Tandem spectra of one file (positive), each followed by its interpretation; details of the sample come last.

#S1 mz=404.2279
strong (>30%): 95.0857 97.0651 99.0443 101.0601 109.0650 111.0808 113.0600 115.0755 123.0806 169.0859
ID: Likely formula C19H30O8 ([M+NH4]+, ion C19H34NO8+). Estimated probability 0.87. Elutes at 12.3 min.

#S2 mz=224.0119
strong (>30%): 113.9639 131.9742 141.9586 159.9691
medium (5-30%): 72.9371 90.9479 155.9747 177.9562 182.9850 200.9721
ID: Reads as inorganic or metal-containing ion. Estimated probability 0.80. Elutes at 14.3 min.

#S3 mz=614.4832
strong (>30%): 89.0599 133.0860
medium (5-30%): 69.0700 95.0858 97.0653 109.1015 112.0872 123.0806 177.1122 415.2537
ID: Likely formula C31H64O10 ([M+NH4]+, ion C31H68NO10+). Likely class: Organooxygen compounds. A better scan would help confirm this. Estimated probability 0.73. Elutes at 11.3 min.
Chance of each structure for C31H64O10 [M+NH4]+: 0.28 CCCCCCCCCCCCCOCCOCCOCCOCCOCCOCCOCCOCCOCCO; 0.72 not listed

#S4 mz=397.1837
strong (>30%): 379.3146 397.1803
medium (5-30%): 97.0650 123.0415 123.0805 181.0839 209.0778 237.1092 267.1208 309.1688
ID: Fragments with one fitting formula: 97.0650 C6H9O+. Elutes at 13.9 min.

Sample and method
Listed for the study as a whole: environmental samples, Synechococcus
Mass spectrometer: Q Exactive
Study design: An interlaboratory ring trial of non-targeted LC-MS/MS for dissolved organic matter. Seawater DOM extract was mixed with different proportions of Synechococcus algal extract and compared with an algae-only sample and a process blank with standards.
Material: marine DOM extract only
Method: positive mode, Q Exactive, MS2 DDA
Study: DOM LCMS Interlab Ring Trial - Lab 2
Repository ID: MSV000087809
